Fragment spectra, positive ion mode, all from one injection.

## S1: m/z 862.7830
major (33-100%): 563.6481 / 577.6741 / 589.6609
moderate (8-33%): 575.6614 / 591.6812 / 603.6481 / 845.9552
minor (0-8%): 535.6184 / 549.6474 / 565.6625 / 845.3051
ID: Tentative composition C54H104NO6+. Observed at 70.5 min.
Peak formulas, by exact mass: m/z 535.6184 C38H79+; m/z 563.6481 C40H83+; m/z 589.6609 C42H85+; m/z 591.6812 C42H87+

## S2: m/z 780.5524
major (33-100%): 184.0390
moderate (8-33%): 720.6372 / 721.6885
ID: Ion C44H79NO8P+, likely [M+H]+ of C44H78NO8P; structure open. Observed at 52.1 min.
Peak formulas, by exact mass: m/z 184.0390 C11H6NO2+

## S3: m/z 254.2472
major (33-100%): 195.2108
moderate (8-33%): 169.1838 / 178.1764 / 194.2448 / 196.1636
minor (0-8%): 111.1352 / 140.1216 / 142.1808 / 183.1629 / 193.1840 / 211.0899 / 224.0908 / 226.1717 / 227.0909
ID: Tentative composition C16H32NO+. Observed at 86.2 min.
Peak formulas, by exact mass: m/z 195.2108 C14H27+

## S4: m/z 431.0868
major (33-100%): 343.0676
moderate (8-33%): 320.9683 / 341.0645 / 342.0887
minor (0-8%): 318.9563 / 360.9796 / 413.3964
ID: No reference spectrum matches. Formula candidates: C15H19N4O9S+ (score 0.16, explains 53%). Observed at 50.0 min.

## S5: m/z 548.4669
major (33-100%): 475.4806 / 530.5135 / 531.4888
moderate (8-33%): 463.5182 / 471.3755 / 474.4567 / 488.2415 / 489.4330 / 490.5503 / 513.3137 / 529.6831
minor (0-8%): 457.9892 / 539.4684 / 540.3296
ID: Tentative composition C34H62NO4+. This scan alone may not settle the call. Some main peaks are unassigned, so the spectrum may be mixed. Observed at 79.7 min.

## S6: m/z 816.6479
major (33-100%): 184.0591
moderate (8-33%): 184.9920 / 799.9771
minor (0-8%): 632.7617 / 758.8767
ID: Tentative composition C46H91NO8P+. Observed at 63.0 min.
Peak formulas, by exact mass: m/z 184.0591 C8H10NO4+

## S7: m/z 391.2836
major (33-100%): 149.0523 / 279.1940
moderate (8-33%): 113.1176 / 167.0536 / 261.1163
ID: Reads as siloxane background ion. This scan alone may not settle the call. Observed at 56.7 min.

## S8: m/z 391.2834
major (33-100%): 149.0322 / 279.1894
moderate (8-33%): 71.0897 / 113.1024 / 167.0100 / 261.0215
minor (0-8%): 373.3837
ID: Tentative composition C24H39O4+. Some main peaks are unassigned, so the spectrum may be mixed. Observed at 82.7 min.

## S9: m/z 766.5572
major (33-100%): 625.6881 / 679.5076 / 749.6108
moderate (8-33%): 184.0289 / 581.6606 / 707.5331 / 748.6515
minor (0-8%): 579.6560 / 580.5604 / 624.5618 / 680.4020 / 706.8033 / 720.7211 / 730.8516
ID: Tentative composition C40H81NO10P+. Some main peaks are unassigned, so the spectrum may be mixed. Observed at 50.0 min.

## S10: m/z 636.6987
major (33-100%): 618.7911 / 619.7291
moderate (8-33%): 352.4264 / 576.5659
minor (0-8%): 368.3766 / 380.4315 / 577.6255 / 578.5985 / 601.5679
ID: Reads as inorganic or metal-containing ion. Observed at 88.6 min.

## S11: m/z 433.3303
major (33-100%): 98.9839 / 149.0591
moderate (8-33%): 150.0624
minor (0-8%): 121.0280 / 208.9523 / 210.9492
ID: Tentative composition C27H45O4+. This scan alone may not settle the call. Observed at 49.2 min.
Peak formulas, by exact mass: m/z 121.0280 C7H5O2+; m/z 149.0591 C9H9O2+

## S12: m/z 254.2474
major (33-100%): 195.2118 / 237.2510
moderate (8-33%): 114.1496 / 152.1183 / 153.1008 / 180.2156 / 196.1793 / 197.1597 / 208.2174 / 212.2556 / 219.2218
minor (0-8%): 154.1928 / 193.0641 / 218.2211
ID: Tentative composition C16H32NO+. Observed at 81.0 min.

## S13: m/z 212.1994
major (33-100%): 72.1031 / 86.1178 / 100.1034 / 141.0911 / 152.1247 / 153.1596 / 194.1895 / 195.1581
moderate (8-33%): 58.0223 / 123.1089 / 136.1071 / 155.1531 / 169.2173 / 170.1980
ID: Tentative composition C13H26NO+. This scan alone may not settle the call. Some main peaks are unassigned, so the spectrum may be mixed. Observed at 88.4 min.

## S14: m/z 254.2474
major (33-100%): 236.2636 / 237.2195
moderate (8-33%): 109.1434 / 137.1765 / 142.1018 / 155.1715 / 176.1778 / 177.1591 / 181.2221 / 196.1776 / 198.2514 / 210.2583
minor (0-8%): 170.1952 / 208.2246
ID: Tentative composition C16H32NO+. Some main peaks are unassigned, so the spectrum may be mixed. Observed at 82.4 min.

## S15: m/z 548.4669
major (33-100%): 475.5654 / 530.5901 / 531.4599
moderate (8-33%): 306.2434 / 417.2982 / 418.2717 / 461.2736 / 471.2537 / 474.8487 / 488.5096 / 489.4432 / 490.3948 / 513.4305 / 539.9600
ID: Tentative composition C34H62NO4+. This scan alone may not settle the call. Observed at 85.3 min.

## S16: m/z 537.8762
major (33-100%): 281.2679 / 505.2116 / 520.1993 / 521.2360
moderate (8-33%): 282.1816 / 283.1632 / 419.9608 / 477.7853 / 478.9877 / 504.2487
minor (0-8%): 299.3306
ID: Reads as inorganic or metal-containing ion. This scan alone may not settle the call. Observed at 88.5 min.

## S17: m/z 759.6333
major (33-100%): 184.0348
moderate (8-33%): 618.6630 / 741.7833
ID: Tentative composition C43H88N2O6P+. This scan alone may not settle the call. Observed at 58.5 min.

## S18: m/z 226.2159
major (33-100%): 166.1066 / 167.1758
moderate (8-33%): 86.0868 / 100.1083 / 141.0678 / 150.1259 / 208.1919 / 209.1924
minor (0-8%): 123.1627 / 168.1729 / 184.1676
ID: Tentative composition C14H28NO+. Some main peaks are unassigned, so the spectrum may be mixed. Observed at 62.8 min.

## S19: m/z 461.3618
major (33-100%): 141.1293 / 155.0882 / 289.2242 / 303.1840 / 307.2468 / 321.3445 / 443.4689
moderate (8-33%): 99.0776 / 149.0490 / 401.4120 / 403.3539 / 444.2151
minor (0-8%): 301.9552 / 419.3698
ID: Ion formula C29H49O4+; adduct and structure open. This scan alone may not settle the call. Some main peaks are unassigned, so the spectrum may be mixed. Observed at 67.0 min.

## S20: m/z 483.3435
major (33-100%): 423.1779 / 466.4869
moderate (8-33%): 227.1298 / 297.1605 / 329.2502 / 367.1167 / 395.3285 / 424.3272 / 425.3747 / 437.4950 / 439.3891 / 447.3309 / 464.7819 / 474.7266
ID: Tentative composition C29H48NaO4+. This ion alone may not settle the call. Observed at 85.2 min.

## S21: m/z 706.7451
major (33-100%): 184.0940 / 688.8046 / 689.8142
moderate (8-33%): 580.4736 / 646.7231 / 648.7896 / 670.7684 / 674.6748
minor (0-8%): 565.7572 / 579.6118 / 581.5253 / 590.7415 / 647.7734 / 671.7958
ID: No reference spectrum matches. No formula scored well. Precursor loses HCl to 670.7684, C2H4O2 to 646.7231. Observed at 66.8 min.

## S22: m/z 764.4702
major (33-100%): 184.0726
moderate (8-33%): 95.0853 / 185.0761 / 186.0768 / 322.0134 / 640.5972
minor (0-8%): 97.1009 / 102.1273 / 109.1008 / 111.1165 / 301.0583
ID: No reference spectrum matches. No formula scored well. Small ions: 109.1008 C8H13+, 97.1009 C7H13+, 95.0853 C7H11+. Observed at 63.2 min.

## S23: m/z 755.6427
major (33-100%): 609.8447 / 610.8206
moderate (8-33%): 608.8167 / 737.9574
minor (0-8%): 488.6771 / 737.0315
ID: Tentative composition C51H83N2O2+. This ion alone may not settle the call. Some main peaks are unassigned, so the spectrum may be mixed. Observed at 71.3 min.

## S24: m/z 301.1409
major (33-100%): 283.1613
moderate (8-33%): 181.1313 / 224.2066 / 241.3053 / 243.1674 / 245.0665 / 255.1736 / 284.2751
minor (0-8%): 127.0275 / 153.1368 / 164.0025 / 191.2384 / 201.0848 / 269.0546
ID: Tentative composition C16H22NaO4+. The call may need more than this one scan. Observed at 79.3 min.

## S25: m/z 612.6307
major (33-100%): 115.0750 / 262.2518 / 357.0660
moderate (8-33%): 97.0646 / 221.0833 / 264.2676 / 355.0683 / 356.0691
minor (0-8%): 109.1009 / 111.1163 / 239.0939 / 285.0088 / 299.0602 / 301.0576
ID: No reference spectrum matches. No formula scored well. Small ions: 111.1163 C8H15+, 109.1009 C8H13+. Observed at 64.4 min.

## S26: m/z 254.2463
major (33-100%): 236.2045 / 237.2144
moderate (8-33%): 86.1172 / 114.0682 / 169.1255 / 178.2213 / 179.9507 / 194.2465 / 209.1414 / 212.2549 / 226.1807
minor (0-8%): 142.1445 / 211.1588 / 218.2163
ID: Tentative composition C16H32NO+. This scan alone may not settle the call. Some main peaks are unassigned, so the spectrum may be mixed. Observed at 88.3 min.

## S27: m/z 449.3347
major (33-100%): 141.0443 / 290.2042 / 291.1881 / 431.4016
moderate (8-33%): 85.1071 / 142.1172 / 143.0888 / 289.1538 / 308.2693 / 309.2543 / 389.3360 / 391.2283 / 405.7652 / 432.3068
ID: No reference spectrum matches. No formula scored well. Precursor loses NH3 to 432.3068. Small ions: 141.0443 C9H5N2+. Observed at 80.1 min.

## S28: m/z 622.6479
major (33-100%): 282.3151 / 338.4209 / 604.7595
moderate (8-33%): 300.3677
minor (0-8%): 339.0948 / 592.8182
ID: Ion formula C41H84NO2+; adduct and structure open. This scan alone may not settle the call. Observed at 71.2 min.

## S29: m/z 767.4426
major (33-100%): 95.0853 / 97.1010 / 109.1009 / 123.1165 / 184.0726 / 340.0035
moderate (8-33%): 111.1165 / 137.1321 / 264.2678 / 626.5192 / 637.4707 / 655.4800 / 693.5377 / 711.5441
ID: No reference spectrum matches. No formula scored well. Small ions: 137.1321 C10H17+, 123.1165 C9H15+, 111.1165 C8H15+, 109.1009 C8H13+, 97.1010 C7H13+, 95.0853 C7H11+. Observed at 64.9 min.

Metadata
Organism: Homo sapiens
Acquired on: LTQ Orbitrap Velos
Preparation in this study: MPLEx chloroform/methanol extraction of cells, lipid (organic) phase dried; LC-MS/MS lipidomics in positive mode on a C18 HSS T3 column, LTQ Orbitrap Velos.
Sample: time: 12 h; material: primary lung fibroblasts; method: lipidomics LC-MS/MS, HSST3 column, positive mode; treatment: icMERS-CoV infection
Data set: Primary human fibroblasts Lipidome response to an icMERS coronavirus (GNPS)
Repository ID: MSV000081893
